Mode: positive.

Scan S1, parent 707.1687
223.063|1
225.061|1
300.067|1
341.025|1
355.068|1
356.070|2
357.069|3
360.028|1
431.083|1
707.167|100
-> Reads as siloxane background ion. This scan alone may not settle the call. Retention 9.6 min.

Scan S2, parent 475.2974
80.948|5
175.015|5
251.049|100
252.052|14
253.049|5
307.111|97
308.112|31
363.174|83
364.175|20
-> Ion C28H44O4P+, likely [M+H]+ of C28H43O4P; structure open. Class: Organic phosphoric acids and derivatives. Retention 8.0 min.
Possible structures for C28H43O4P [M+H]+ (probability): bis(2,4-ditert-butylphenyl) hydrogen phosphate, CC(C)(C)c1ccc(OP(=O)(O)Oc2ccc(C(C)(C)C)cc2C(C)(C)C)c(C(C)(C)C)c1: 0.30 | bis(2,6-ditert-butylphenyl) hydrogen phosphate, CC(C)(C)c1cccc(C(C)(C)C)c1OP(=O)(O)Oc1c(C(C)(C)C)cccc1C(C)(C)C: 0.07 | CC(C)(C)CC(C)(C)c1ccc(OP(=O)(O)Oc2ccc(C(C)(C)CC(C)(C)C)cc2)cc1: 0.04 | bis(3,5-ditert-butylphenyl) hydrogen phosphate, CC(C)(C)c1cc(OP(=O)(O)Oc2cc(C(C)(C)C)cc(C(C)(C)C)c2)cc(C(C)(C)C)c1: 0.03 | none of these: 0.56
Annotated peaks: 175.015 C6H8O4P+ | 307.111 C16H20O4P+ (loss of C12H24) | 363.174 C20H28O4P+ (loss of C8H16)

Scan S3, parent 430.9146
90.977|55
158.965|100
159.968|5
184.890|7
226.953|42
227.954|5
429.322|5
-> Reads as inorganic or metal-containing ion. Retention 12.1 min.

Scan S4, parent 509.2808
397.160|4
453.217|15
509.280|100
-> Tentatively CC(C)(C)c1cc2c(c(C(C)(C)C)c1)OP(=O)(O)Oc1c(cc(C(C)(C)C)cc1C(C)(C)C)C2 (C29H43O4P, [M+Na]+). Another ion of the same compound would help confirm this. Retention 7.8 min.
Annotated peaks: 453.217 C25H35NaO4P+ (loss of C4H8) | 509.280 C29H43NaO4P+ (precursor)

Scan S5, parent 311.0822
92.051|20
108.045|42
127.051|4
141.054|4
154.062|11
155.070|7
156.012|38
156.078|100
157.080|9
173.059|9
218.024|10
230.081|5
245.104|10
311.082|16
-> [M+H]+ of C12H14N4O4S, probably Sulfadimethoxine, COc1cc(NS(=O)(=O)c2ccc(N)cc2)nc(OC)n1. Class: Benzene and substituted derivatives. Retention 3.9 min.
Possible structures for C12H14N4O4S [M+H]+ (probability): Sulfadimethoxine, COc1cc(NS(=O)(=O)c2ccc(N)cc2)nc(OC)n1: 0.79 | sulphamoprine, COc1cc(OC)nc(NS(=O)(=O)c2ccc(N)cc2)n1: 0.09 | Sulfadoxine, COc1ncnc(NS(=O)(=O)c2ccc(N)cc2)c1OC: 0.05 | none of these: 0.07
Annotated peaks: 92.051 C6H6N+ from *c1ccc(N)cc1 | 108.045 C6H6NO+ | 127.051 C5H7N2O2+ (loss of C7H8N2O2S) | 154.062 C6H8N3O2+ from *Nc1cc(OC)nc(OC)n1 | 155.070 C8H11O3+ (loss of C4H4N4OS) | 156.012 C6H6NO2S+ from *S(=O)(=O)c1ccc(N)cc1 | 156.078 C6H10N3O2+ from *Nc1cc(OC)nc(OC)n1 | 218.024 C6H8N3O4S+ from *S(=O)(=O)Nc1cc(OC)nc(OC)n1 | 245.104 C12H13N4O2+ (loss of H2O2S) | 311.082 C12H15N4O4S+ (precursor)

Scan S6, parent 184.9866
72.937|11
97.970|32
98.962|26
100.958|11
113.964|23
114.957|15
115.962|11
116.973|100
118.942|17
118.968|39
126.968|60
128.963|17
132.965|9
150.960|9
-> Reads as inorganic or metal-containing ion. Retention 12.2 min.

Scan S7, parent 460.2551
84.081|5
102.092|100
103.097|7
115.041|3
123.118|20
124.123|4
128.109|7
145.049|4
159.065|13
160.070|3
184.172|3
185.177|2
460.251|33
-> Low-mass fragments fit 123.118 C9H15+, 84.081 C5H10N+. No confident formula. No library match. Retention 3.4 min.

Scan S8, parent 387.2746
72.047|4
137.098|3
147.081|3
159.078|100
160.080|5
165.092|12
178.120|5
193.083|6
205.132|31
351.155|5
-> Composition C20H36N4NaO2+; not identified further. This scan alone may not settle the call. Retention 3.7 min.
Annotated peaks: 159.078 C9H12NaO+ | 165.092 C10H13O2+ | 178.120 C9H17NNaO+

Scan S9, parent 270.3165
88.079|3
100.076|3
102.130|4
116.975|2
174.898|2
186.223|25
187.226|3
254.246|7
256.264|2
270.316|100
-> Composition C18H40N+; not identified further. Class: Organonitrogen compounds. This scan alone may not settle the call. Retention 12.2 min.
Annotated peaks: 186.223 C12H28N+ (loss of C6H12) | 270.316 C18H40N+ (precursor)

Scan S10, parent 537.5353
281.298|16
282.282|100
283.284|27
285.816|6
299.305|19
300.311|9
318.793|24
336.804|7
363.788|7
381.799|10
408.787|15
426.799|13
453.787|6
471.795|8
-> [M+H]+ of C34H68N2O2; a weak lead is N-[2-(hexadecanoylamino)ethyl]hexadecanamide, CCCCCCCCCCCCCCCC(=O)NCCNC(=O)CCCCCCCCCCCCCCC or something close to it. Class: Fatty Acyls. Retention 11.4 min.
Possible structures for C34H68N2O2 [M+H]+ (probability): N-[2-(hexadecanoylamino)ethyl]hexadecanamide, CCCCCCCCCCCCCCCC(=O)NCCNC(=O)CCCCCCCCCCCCCCC: 0.66 | none of these: 0.34
Annotated peaks: 281.298 C18H37N2+ | 282.282 C18H36NO+ | 299.305 C18H39N2O+

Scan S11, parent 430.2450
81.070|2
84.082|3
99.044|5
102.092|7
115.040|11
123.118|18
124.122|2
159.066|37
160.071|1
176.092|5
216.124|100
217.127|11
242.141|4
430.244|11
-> [M+H]+ of C21H35NO8, probably COC(=O)CCC(=O)OCCN1C(C)(C)CC(OC(=O)CCC(=O)OC)CC1(C)C. Class: Carboxylic acids and derivatives. Retention 3.4 min.
Possible structures for C21H35NO8 [M+H]+ (probability): COC(=O)CCC(=O)OCCN1C(C)(C)CC(OC(=O)CCC(=O)OC)CC1(C)C: 0.78 | none of these: 0.22
Annotated peaks: 99.044 C5H7O2+ | 102.092 C5H12NO+ | 115.040 C5H7O3+ from *C(=O)CCC(=O)OC | 123.118 C9H15+ | 159.066 C7H11O4+ from *CCOC(=O)CCC(=O)OC | 176.092 C7H14NO4+ | 216.124 C10H18NO4+ | 430.244 C21H36NO8+ (precursor)

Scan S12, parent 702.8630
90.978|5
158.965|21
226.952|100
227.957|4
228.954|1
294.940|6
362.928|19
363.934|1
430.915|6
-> Reads as salt cluster ion (C7H14O21P2Na9+). This scan alone may not settle the call. Retention 12.1 min.

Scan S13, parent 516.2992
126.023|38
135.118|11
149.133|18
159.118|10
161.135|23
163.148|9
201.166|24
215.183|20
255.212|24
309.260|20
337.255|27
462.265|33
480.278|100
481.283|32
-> Tentatively CC(CC(O)C(=O)NCCS(=O)(=O)O)C1CCC2C3C(O)CC4CC(O)CCC4(C)C3CCC12C (C26H45NO7S, [M+H]+). Class: Steroids and steroid derivatives. Retention 4.5 min.
Possible structures for C26H45NO7S [M+H]+ (probability): CC(CC(O)C(=O)NCCS(=O)(=O)O)C1CCC2C3C(O)CC4CC(O)CCC4(C)C3CCC12C: 0.54 | none of these: 0.46
Annotated peaks: 126.023 C2H8NO3S+ | 135.118 C10H15+ | 149.133 C11H17+ | 159.118 C12H15+ | 161.135 C9H21S+ | 163.148 C12H19+ | 215.183 C13H27S+ | 462.265 C26H40NO4S+ (loss of 3 H2O) | 480.278 C26H42NO5S+ (loss of 2 H2O)

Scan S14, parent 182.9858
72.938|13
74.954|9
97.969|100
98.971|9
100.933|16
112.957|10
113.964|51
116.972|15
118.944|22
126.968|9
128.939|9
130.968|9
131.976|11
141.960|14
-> Reads as inorganic or metal-containing ion. Retention 12.4 min.

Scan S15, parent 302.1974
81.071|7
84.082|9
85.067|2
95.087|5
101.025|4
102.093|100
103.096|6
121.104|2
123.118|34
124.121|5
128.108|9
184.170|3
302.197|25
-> Tentatively CC1(C)CC(OC(=O)CCC(=O)O)CC(C)(C)N1CCO (C15H27NO5, [M+H]+). Retention 0.9 min.
Possible structures for C15H27NO5 [M+H]+ (probability): CC1(C)CC(OC(=O)CCC(=O)O)CC(C)(C)N1CCO: 0.66 | CC1(C)CC(O)CC(C)(C)N1CCOC(=O)CCC(=O)O: 0.05 | CCON1C(C)(C)CC(OC(=O)CCC(=O)O)CC1(C)C: 0.04 | CC(O)N1C(C)(C)CC(OC(=O)CCC(=O)O)CC1(C)C: 0.03 | none of these: 0.22
Annotated peaks: 81.071 C6H9+ | 84.082 C5H10N+ | 95.087 C7H11+ | 102.093 C5H12NO+ | 123.118 C9H15+ (loss of C6H13NO5) | 128.108 C7H14NO+ (loss of C8H14O4) | 302.197 C15H28NO5+ (precursor)

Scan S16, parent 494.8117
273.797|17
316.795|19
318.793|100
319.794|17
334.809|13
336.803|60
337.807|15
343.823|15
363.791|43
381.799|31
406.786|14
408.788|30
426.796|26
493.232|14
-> Reads as inorganic or metal-containing ion. Retention 11.0 min.

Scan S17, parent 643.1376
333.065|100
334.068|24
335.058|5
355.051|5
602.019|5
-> Ion formula probably C24H28N8NaO8S2+. Retention 3.9 min.

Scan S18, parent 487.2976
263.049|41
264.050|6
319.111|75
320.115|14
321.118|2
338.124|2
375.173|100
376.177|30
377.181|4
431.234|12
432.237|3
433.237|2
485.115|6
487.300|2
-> Tentatively CC(C)(C)c1cc2c(c(C(C)(C)C)c1)OP(=O)(O)Oc1c(cc(C(C)(C)C)cc1C(C)(C)C)C2 (C29H43O4P, [M+H]+). Class: Organic phosphoric acids and derivatives. Retention 7.8 min.
Possible structures for C29H43O4P [M+H]+ (probability): CC(C)(C)c1cc2c(c(C(C)(C)C)c1)OP(=O)(O)Oc1c(cc(C(C)(C)C)cc1C(C)(C)C)C2: 0.58 | none of these: 0.42
Annotated peaks: 319.111 C17H20O4P+ (loss of C12H24) | 375.173 C21H28O4P+ (loss of C8H16) | 431.234 C25H36O4P+ (loss of C4H8) | 487.300 C29H44O4P+ (precursor)

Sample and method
MS platform: maXis
Method: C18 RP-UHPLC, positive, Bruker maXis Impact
Run type: blank
Data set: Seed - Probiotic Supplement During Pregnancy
